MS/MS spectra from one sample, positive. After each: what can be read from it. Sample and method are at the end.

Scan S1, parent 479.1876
<mz>127.0367</mz><i>3</i>
<mz>134.0468</mz><i>5</i>
<mz>151.0727</mz><i>31</i>
<mz>152.0740</mz><i>3</i>
<mz>166.1215</mz><i>4</i> [C10H16NO+]
<mz>189.0879</mz><i>100</i> [C8H9N6+]
<mz>190.0890</mz><i>8</i>
<mz>191.1025</mz><i>18</i>
<mz>192.1042</mz><i>4</i>
<mz>194.1125</mz><i>3</i>
<mz>207.0965</mz><i>7</i> [C7H15N2O5+]
<mz>208.1018</mz><i>3</i>
<mz>230.1411</mz><i>4</i>
<mz>247.1281</mz><i>14</i> [C10H19N2O5+]
<mz>262.1465</mz><i>3</i>
<mz>285.1451</mz><i>4</i>
<mz>286.1611</mz><i>3</i>
<mz>303.1549</mz><i>5</i>
<mz>316.1731</mz><i>10</i>
<mz>423.1613</mz><i>5</i> [C17H23N6O7+ (loss of C3H4O)]
<mz>461.1766</mz><i>4</i>
<mz>477.1672</mz><i>3</i>
Result: Best ion formula, uncertain: C20H27N6O8+. Elutes at 1.9 min.

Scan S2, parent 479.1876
<mz>136.0728</mz><i>4</i>
<mz>151.0728</mz><i>19</i>
<mz>152.0707</mz><i>3</i>
<mz>163.0716</mz><i>3</i>
<mz>166.1208</mz><i>5</i>
<mz>186.1238</mz><i>3</i>
<mz>189.0876</mz><i>100</i>
<mz>190.0901</mz><i>9</i>
<mz>191.1034</mz><i>15</i> [C8H11N6+]
<mz>192.1035</mz><i>3</i>
<mz>207.0965</mz><i>9</i> [C7H15N2O5+]
<mz>208.1023</mz><i>3</i>
<mz>247.1279</mz><i>8</i> [C10H19N2O5+]
<mz>251.1420</mz><i>3</i>
<mz>301.1297</mz><i>3</i>
<mz>303.1603</mz><i>4</i>
<mz>316.1745</mz><i>11</i>
<mz>317.1801</mz><i>6</i>
<mz>334.1850</mz><i>3</i>
<mz>423.1595</mz><i>4</i> [C17H23N6O7+ (loss of C3H4O)]
<mz>463.2515</mz><i>3</i>
<mz>477.1777</mz><i>6</i>
Result: Best ion formula, uncertain: C20H27N6O8+. Elutes at 1.9 min.

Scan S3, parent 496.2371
<mz>127.0383</mz><i>15</i> [C6H7O3+]
<mz>154.1248</mz><i>18</i>
<mz>164.0645</mz><i>11</i>
<mz>166.1210</mz><i>19</i>
<mz>182.0756</mz><i>12</i>
<mz>196.1376</mz><i>11</i>
<mz>201.1288</mz><i>13</i>
<mz>221.0325</mz><i>10</i>
<mz>228.0846</mz><i>9</i>
<mz>250.1419</mz><i>18</i> [C14H20NO3+]
<mz>280.1517</mz><i>14</i>
<mz>298.1641</mz><i>29</i> [C15H24NO5+]
<mz>315.1458</mz><i>10</i> [C18H21NO4+•]
<mz>316.1745</mz><i>100</i> [C15H26NO6+]
<mz>317.1803</mz><i>18</i>
<mz>318.1816</mz><i>10</i>
<mz>334.1849</mz><i>17</i> [C15H28NO7+]
<mz>335.1850</mz><i>12</i> [C19H27O5+]
<mz>459.1833</mz><i>12</i>
<mz>478.2288</mz><i>27</i> [C21H36NO11+ (loss of H2O)]
<mz>479.2344</mz><i>15</i> [C21H37NO11+•]
<mz>496.2371</mz><i>20</i> [C21H38NO12+ (precursor)]
Result: Best ion formula, uncertain: C21H38NO12+. Elutes at 1.9 min.

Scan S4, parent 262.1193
<mz>103.0516</mz><i>10</i>
<mz>115.0540</mz><i>18</i> [C9H7+]
<mz>118.0647</mz><i>18</i> [C8H8N+]
<mz>120.0791</mz><i>82</i>
<mz>121.0837</mz><i>15</i>
<mz>130.0647</mz><i>30</i> [C9H8N+]
<mz>132.0821</mz><i>20</i>
<mz>142.0647</mz><i>26</i> [C10H8N+]
<mz>144.0797</mz><i>26</i> [C10H10N+]
<mz>145.0673</mz><i>9</i>
<mz>146.0601</mz><i>97</i> [C9H8NO+]
<mz>147.0657</mz><i>14</i>
<mz>151.0874</mz><i>9</i>
<mz>159.0903</mz><i>22</i> [C10H11N2+]
<mz>170.0591</mz><i>65</i> [C11H8NO+ (loss of C2H8N2O2)]
<mz>171.0606</mz><i>14</i>
<mz>171.0913</mz><i>14</i> [C11H11N2+ (loss of C2H5NO3)]
<mz>172.0876</mz><i>9</i>
<mz>187.0830</mz><i>12</i>
<mz>188.0706</mz><i>100</i> [C11H10NO2+ (loss of C2H6N2O)]
<mz>188.1033</mz><i>11</i>
<mz>197.9561</mz><i>10</i>
Result: Tentatively Glycyl-tryptophan, NCC(=O)NC(Cc1c[nH]c2ccccc12)C(=O)O or a related isomer (C13H15N3O3, [M+H]+). Class: Carboxylic acids and derivatives. Elutes at 2.0 min.
Structure candidates for C13H15N3O3 [M+H]+, most likely first: 0.67 Glycyl-tryptophan, NCC(=O)NC(Cc1c[nH]c2ccccc12)C(=O)O; 0.33 not listed

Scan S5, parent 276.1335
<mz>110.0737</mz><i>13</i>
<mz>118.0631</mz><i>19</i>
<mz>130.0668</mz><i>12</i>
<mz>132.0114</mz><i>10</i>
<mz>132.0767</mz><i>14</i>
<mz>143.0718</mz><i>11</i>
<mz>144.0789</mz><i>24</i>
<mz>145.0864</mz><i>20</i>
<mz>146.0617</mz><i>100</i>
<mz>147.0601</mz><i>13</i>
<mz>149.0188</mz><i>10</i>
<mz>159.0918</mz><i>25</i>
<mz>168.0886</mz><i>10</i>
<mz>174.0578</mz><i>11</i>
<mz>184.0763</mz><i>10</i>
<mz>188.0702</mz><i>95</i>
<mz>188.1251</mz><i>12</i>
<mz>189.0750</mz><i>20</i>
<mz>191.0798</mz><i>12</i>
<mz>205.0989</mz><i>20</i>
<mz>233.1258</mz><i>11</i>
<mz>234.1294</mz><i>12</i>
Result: Ion formula C14H18N3O3+; adduct and structure open. This scan alone may not settle the call. Elutes at 2.0 min.

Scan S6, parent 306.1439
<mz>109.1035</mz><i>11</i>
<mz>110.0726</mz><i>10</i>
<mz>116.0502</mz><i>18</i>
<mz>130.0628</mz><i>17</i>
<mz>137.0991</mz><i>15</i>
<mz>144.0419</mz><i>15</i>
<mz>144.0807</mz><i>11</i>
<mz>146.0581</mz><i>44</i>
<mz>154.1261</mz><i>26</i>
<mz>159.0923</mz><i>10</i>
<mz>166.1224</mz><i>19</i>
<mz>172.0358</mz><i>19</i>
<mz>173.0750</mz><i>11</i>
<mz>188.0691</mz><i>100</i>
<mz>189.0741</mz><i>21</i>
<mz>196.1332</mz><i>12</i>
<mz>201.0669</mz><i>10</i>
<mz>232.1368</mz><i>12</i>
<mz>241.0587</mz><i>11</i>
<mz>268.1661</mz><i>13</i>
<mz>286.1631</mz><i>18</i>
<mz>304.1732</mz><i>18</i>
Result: Best ion formula, uncertain: C15H20N3O4+. This scan alone may not settle the call. Elutes at 2.0 min.

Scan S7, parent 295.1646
<mz>91.0545</mz><i>22</i> [C7H7+]
<mz>95.0846</mz><i>5</i> [C7H11+]
<mz>107.0493</mz><i>9</i> [C7H7O+]
<mz>110.0679</mz><i>8</i>
<mz>116.0689</mz><i>7</i>
<mz>118.0638</mz><i>12</i>
<mz>119.0489</mz><i>46</i> [C8H7O+]
<mz>120.0800</mz><i>9</i> [C8H10N+]
<mz>121.0028</mz><i>6</i>
<mz>121.0619</mz><i>5</i>
<mz>136.0746</mz><i>100</i> [C8H10NO+]
<mz>137.0798</mz><i>17</i>
<mz>143.0417</mz><i>5</i>
<mz>147.0461</mz><i>6</i>
<mz>148.0471</mz><i>7</i>
<mz>149.1337</mz><i>5</i>
<mz>162.0643</mz><i>5</i>
<mz>172.0652</mz><i>6</i>
<mz>189.1269</mz><i>6</i> [C13H17O+]
<mz>250.9105</mz><i>6</i>
<mz>269.1165</mz><i>5</i>
<mz>295.1613</mz><i>6</i> [C15H23N2O4+ (precursor)]
Result: Likely formula C15H22N2O4 ([M+H]+, ion C15H23N2O4+). Class: Carboxylic acids and derivatives. Elutes at 2.1 min.

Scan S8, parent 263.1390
<mz>91.0538</mz><i>7</i> [C7H7+]
<mz>103.0545</mz><i>24</i> [C8H7+]
<mz>116.0705</mz><i>25</i> [C5H10NO2+]
<mz>118.0658</mz><i>4</i>
<mz>120.0809</mz><i>100</i> [C8H10N+]
<mz>121.0808</mz><i>6</i>
<mz>130.0669</mz><i>4</i>
<mz>144.0799</mz><i>6</i> [C10H10N+]
<mz>145.0278</mz><i>4</i> [C9H5O2+]
<mz>145.1003</mz><i>7</i> [C11H13+]
<mz>146.0578</mz><i>9</i>
<mz>149.0601</mz><i>6</i> [C9H9O2+]
<mz>157.0760</mz><i>5</i> [C10H9N2+]
<mz>158.0582</mz><i>6</i>
<mz>158.1085</mz><i>4</i>
<mz>161.0960</mz><i>8</i> [C11H13O+]
<mz>165.0770</mz><i>4</i>
<mz>166.0818</mz><i>5</i>
<mz>170.0562</mz><i>7</i>
<mz>175.0857</mz><i>17</i> [C10H11N2O+ (loss of C4H8O2)]
<mz>175.1152</mz><i>4</i>
<mz>188.0693</mz><i>5</i> [C11H10NO2+ (loss of C3H9NO)]
Result: Best ion formula, uncertain: C14H19N2O3+. Class: Carboxylic acids and derivatives. Elutes at 2.2 min.

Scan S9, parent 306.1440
<mz>110.0711</mz><i>11</i> [C5H8N3+]
<mz>118.0633</mz><i>12</i>
<mz>130.0645</mz><i>13</i> [C9H8N+]
<mz>132.0803</mz><i>13</i> [C9H10N+]
<mz>143.0715</mz><i>10</i>
<mz>144.0443</mz><i>9</i> [C9H6NO+]
<mz>144.0814</mz><i>31</i> [C10H10N+]
<mz>146.0602</mz><i>54</i> [C9H8NO+]
<mz>147.0623</mz><i>10</i>
<mz>154.1204</mz><i>11</i>
<mz>157.0755</mz><i>9</i> [C10H9N2+]
<mz>159.0902</mz><i>33</i>
<mz>166.1245</mz><i>17</i>
<mz>170.0594</mz><i>34</i> [C11H8NO+]
<mz>177.0572</mz><i>9</i>
<mz>188.0699</mz><i>100</i> [C11H10NO2+]
<mz>189.0723</mz><i>19</i>
<mz>197.1376</mz><i>10</i>
<mz>205.0970</mz><i>18</i> [C11H13N2O2+]
<mz>245.0971</mz><i>12</i>
<mz>250.1429</mz><i>16</i> [C14H20NO3+ (loss of CN2O)]
<mz>286.1651</mz><i>10</i>
Result: Best ion formula, uncertain: C15H20N3O4+. Class: Carboxylic acids and derivatives. Elutes at 2.2 min.

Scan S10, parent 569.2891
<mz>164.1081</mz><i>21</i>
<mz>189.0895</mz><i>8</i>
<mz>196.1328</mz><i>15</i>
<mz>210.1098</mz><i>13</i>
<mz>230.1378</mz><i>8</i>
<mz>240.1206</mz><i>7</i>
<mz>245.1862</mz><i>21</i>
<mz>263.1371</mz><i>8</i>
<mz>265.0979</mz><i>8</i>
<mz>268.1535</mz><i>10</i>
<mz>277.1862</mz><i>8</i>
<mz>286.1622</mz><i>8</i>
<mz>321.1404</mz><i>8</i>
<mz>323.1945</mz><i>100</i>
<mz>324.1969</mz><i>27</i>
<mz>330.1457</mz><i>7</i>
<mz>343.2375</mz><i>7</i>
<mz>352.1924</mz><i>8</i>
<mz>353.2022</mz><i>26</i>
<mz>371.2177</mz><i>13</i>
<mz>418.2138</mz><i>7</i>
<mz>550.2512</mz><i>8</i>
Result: No confident match or formula. Elutes at 2.2 min.

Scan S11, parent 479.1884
<mz>134.0470</mz><i>1</i>
<mz>136.0769</mz><i>1</i>
<mz>147.0698</mz><i>1</i>
<mz>151.0718</mz><i>23</i>
<mz>152.0757</mz><i>2</i>
<mz>161.0560</mz><i>1</i>
<mz>189.0881</mz><i>100</i> [C8H9N6+]
<mz>190.0894</mz><i>11</i>
<mz>191.1024</mz><i>4</i>
<mz>192.1055</mz><i>1</i>
<mz>207.0977</mz><i>7</i>
<mz>208.0996</mz><i>1</i>
<mz>247.1296</mz><i>9</i> [C11H15N6O+]
<mz>248.1345</mz><i>1</i>
<mz>285.1438</mz><i>3</i>
<mz>300.1765</mz><i>2</i>
<mz>303.1538</mz><i>3</i>
<mz>316.1759</mz><i>1</i>
<mz>423.1637</mz><i>3</i>
<mz>461.1782</mz><i>2</i>
<mz>479.1856</mz><i>2</i> [C20H27N6O8+ (precursor)]
Result: Likely formula C20H26N6O8 ([M+H]+, ion C20H27N6O8+). Elutes at 2.3 min.

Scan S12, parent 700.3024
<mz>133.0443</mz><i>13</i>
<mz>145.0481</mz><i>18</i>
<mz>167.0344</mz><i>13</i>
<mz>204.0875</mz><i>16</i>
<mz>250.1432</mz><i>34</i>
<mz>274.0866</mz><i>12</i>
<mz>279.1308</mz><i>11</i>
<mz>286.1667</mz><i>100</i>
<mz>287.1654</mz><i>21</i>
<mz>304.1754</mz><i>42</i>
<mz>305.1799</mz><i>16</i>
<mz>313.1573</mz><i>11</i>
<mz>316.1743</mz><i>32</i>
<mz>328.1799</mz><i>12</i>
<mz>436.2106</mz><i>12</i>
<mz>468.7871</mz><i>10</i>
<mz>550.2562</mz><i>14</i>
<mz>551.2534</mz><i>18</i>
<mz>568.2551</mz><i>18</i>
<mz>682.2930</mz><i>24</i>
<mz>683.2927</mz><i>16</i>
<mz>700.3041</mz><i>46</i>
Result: Losses from the precursor: H2O to 682.2930. Elutes at 2.3 min.

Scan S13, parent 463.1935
<mz>109.0501</mz><i>1</i>
<mz>134.0437</mz><i>2</i>
<mz>150.0641</mz><i>6</i>
<mz>164.0936</mz><i>1</i>
<mz>167.0724</mz><i>1</i>
<mz>174.0473</mz><i>1</i>
<mz>174.0785</mz><i>3</i>
<mz>175.0754</mz><i>2</i>
<mz>191.1039</mz><i>100</i> [C8H11N6+]
<mz>192.1065</mz><i>10</i>
<mz>203.1037</mz><i>1</i>
<mz>206.1010</mz><i>1</i>
<mz>233.1104</mz><i>1</i>
<mz>287.1609</mz><i>25</i> [C14H19N6O+]
<mz>288.1633</mz><i>2</i>
<mz>301.1349</mz><i>1</i>
<mz>314.1424</mz><i>1</i>
<mz>335.1408</mz><i>1</i>
<mz>343.1546</mz><i>1</i>
<mz>463.1912</mz><i>9</i> [C20H27N6O7+ (precursor)]
Result: Tentatively abacavir 5'-glucuronide, Nc1nc(NC2CC2)c2ncn(C3C=CC(COC4OC(C(=O)O)C(O)C(O)C4O)C3)c2n1 or a related isomer (C20H26N6O7, [M+H]+). Class: Purine nucleosides. Elutes at 2.3 min.
Structure candidates for C20H26N6O7 [M+H]+, most likely first: 0.70 abacavir 5'-glucuronide, Nc1nc(NC2CC2)c2ncn(C3C=CC(COC4OC(C(=O)O)C(O)C(O)C4O)C3)c2n1; 0.03 O=C(O)C1OC(Nc2nc(NC3CC3)c3ncn(C4C=CC(CO)C4)c3n2)C(O)C(O)C1O; 0.27 not listed

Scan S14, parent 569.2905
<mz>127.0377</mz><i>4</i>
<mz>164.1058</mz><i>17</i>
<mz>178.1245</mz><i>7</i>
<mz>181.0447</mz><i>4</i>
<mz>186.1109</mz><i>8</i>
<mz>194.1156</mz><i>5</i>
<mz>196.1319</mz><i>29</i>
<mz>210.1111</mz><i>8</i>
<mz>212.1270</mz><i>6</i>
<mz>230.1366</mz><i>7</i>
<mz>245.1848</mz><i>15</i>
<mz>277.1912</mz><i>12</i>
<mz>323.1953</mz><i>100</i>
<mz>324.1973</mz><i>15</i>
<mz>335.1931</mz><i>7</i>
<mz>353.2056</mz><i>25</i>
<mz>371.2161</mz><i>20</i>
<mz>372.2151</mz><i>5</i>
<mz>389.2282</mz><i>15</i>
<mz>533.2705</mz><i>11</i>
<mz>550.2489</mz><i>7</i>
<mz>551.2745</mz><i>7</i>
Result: Losses from the precursor: 2 H2O to 533.2705, C6H12O6 to 389.2282, C12H20O10 to 245.1848. Elutes at 2.3 min.

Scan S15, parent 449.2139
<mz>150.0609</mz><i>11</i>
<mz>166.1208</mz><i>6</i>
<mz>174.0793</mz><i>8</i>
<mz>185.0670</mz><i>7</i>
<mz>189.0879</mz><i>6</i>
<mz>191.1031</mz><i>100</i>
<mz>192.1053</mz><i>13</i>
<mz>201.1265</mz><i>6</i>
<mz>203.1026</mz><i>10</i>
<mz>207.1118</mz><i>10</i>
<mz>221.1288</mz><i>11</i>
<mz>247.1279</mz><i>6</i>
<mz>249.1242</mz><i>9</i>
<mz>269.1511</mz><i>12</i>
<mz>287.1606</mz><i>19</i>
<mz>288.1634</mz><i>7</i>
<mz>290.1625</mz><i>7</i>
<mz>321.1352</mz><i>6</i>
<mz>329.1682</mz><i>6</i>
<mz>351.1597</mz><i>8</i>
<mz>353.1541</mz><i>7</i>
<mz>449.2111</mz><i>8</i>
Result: Losses from the precursor: C6H10O5 to 287.1606, C6H12O6 to 269.1511. Elutes at 2.3 min.

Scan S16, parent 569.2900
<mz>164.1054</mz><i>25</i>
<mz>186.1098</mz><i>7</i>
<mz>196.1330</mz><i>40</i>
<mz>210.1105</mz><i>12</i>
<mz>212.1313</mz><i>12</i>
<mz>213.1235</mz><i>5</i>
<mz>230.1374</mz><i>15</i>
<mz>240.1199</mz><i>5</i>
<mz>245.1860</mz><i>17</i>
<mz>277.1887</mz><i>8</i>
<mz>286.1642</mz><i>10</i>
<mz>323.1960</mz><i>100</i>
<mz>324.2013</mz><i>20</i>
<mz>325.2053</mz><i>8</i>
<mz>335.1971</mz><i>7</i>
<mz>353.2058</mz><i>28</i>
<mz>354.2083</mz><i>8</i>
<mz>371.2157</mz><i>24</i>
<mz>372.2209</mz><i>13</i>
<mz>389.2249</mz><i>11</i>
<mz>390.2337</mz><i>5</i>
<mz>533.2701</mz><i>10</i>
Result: Losses from the precursor: C6H12O6 to 389.2249, C12H20O10 to 245.1860. Elutes at 2.3 min.

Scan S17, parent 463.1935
<mz>134.0455</mz><i>1</i>
<mz>149.0801</mz><i>1</i>
<mz>150.0645</mz><i>6</i>
<mz>151.0690</mz><i>1</i>
<mz>164.0929</mz><i>1</i>
<mz>174.0771</mz><i>3</i>
<mz>191.1039</mz><i>100</i> [C8H11N6+]
<mz>192.1054</mz><i>12</i>
<mz>287.1609</mz><i>24</i> [C14H19N6O+]
<mz>288.1634</mz><i>4</i>
<mz>463.1926</mz><i>9</i> [C20H27N6O7+ (precursor)]
Result: Tentatively abacavir 5'-glucuronide, Nc1nc(NC2CC2)c2ncn(C3C=CC(COC4OC(C(=O)O)C(O)C(O)C4O)C3)c2n1 or a related isomer (C20H26N6O7, [M+H]+). Class: Purine nucleosides. Elutes at 2.4 min.
Structure candidates for C20H26N6O7 [M+H]+, most likely first: 0.70 abacavir 5'-glucuronide, Nc1nc(NC2CC2)c2ncn(C3C=CC(COC4OC(C(=O)O)C(O)C(O)C4O)C3)c2n1; 0.03 O=C(O)C1OC(Nc2nc(NC3CC3)c3ncn(C4C=CC(CO)C4)c3n2)C(O)C(O)C1O; 0.27 not listed

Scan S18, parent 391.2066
<mz>116.0703</mz><i>15</i> [C5H10NO2+]
<mz>120.0784</mz><i>7</i>
<mz>164.1043</mz><i>10</i>
<mz>165.0583</mz><i>8</i>
<mz>168.1000</mz><i>10</i>
<mz>170.0791</mz><i>11</i>
<mz>171.0857</mz><i>7</i>
<mz>194.1203</mz><i>9</i>
<mz>212.1278</mz><i>38</i> [C11H18NO3+]
<mz>213.1302</mz><i>8</i>
<mz>225.0925</mz><i>10</i>
<mz>229.1557</mz><i>14</i>
<mz>230.1391</mz><i>100</i> [C11H20NO4+]
<mz>231.1419</mz><i>14</i>
<mz>235.1148</mz><i>8</i>
<mz>242.1008</mz><i>19</i> [C11H16NO5+]
<mz>258.1310</mz><i>8</i>
<mz>307.1632</mz><i>37</i> [C16H23N2O4+ (loss of CH8O4)]
<mz>308.1688</mz><i>11</i>
<mz>355.1862</mz><i>70</i> [C17H27N2O6+ (loss of 2 H2O)]
<mz>356.1893</mz><i>13</i>
<mz>373.1967</mz><i>10</i> [C17H29N2O7+ (loss of H2O)]
Result: Likely formula C17H30N2O8 ([M+H]+, ion C17H31N2O8+). Class: Carboxylic acids and derivatives. Elutes at 2.4 min.
Structure candidates for C17H30N2O8 [M+H]+, most likely first: 0.17 CC(C)CC(NCC(=O)C(O)C(O)C(O)CO)C(=O)N1CCCC1C(=O)O (in silico); 0.03 CCC(C)C(NCC(=O)C(O)C(O)C(O)CO)C(=O)N1CCCC1C(=O)O (in silico); 0.80 not listed

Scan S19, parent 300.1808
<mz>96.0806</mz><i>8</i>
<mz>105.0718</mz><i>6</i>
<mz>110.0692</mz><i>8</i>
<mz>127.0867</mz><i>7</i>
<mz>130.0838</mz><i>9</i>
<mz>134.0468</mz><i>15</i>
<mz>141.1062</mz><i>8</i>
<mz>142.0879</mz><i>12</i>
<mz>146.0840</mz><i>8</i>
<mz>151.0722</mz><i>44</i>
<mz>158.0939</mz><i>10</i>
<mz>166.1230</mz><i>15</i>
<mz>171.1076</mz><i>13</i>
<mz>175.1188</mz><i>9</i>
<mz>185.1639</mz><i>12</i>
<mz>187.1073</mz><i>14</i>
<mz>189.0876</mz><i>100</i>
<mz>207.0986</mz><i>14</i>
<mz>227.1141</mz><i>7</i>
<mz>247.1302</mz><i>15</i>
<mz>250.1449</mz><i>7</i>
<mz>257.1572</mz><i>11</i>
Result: Best ion formula, uncertain: C15H26NO5+. Some main peaks are unassigned, so the spectrum may be mixed. Elutes at 2.4 min.

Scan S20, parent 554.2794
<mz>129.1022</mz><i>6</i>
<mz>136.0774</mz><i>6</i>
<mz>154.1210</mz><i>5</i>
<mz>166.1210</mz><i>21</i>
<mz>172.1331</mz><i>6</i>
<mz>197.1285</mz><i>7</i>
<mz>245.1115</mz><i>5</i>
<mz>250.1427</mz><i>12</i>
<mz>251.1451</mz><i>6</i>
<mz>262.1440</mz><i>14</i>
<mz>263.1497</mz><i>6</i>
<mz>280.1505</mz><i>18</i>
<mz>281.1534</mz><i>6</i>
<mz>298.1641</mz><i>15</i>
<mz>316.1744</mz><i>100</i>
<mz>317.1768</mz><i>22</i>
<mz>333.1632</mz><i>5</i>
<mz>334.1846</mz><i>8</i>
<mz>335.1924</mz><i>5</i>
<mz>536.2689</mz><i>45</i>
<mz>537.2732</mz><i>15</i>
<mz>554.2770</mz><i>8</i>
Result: Losses from the precursor: H2O to 536.2689. By mass alone: 172.1331 C9H18NO2+, 129.1022 C6H13N2O+. Candidate ion formulas, none certain: C29H40N5O4S+ 0.12. Elutes at 2.5 min.

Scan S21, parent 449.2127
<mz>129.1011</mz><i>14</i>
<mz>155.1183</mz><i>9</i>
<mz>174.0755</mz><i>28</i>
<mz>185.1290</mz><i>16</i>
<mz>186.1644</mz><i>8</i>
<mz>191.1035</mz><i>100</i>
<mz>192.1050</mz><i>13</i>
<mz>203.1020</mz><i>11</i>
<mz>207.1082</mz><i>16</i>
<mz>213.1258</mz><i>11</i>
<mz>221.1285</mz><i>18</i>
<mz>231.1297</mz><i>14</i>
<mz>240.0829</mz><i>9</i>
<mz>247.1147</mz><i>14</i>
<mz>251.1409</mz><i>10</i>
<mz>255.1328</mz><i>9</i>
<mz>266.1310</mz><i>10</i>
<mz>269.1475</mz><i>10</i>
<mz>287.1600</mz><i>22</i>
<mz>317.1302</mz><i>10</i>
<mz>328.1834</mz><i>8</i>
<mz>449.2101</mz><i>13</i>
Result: Losses from the precursor: C6H10O5 to 287.1600. By mass alone: 155.1183 C8H15N2O+. Elutes at 2.5 min.

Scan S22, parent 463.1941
<mz>134.0455</mz><i>1</i>
<mz>150.0648</mz><i>5</i>
<mz>164.0919</mz><i>1</i>
<mz>174.0769</mz><i>3</i>
<mz>191.1042</mz><i>100</i> [C8H11N6+]
<mz>192.1057</mz><i>11</i>
<mz>287.1614</mz><i>23</i> [C14H19N6O+]
<mz>288.1636</mz><i>4</i>
<mz>463.1930</mz><i>9</i> [C20H27N6O7+ (precursor)]
Result: Tentatively abacavir 5'-glucuronide, Nc1nc(NC2CC2)c2ncn(C3C=CC(COC4OC(C(=O)O)C(O)C(O)C4O)C3)c2n1 or a related isomer (C20H26N6O7, [M+H]+). Class: Purine nucleosides. Elutes at 2.5 min.
Structure candidates for C20H26N6O7 [M+H]+, most likely first: 0.70 abacavir 5'-glucuronide, Nc1nc(NC2CC2)c2ncn(C3C=CC(COC4OC(C(=O)O)C(O)C(O)C4O)C3)c2n1; 0.03 O=C(O)C1OC(Nc2nc(NC3CC3)c3ncn(C4C=CC(CO)C4)c3n2)C(O)C(O)C1O; 0.27 not listed

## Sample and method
Listed for the study as a whole: Homo sapiens, Rattus norvegicus
MS platform: maXis
Preparation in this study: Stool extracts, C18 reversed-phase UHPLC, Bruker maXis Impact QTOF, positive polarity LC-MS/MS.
Material: stool
Method: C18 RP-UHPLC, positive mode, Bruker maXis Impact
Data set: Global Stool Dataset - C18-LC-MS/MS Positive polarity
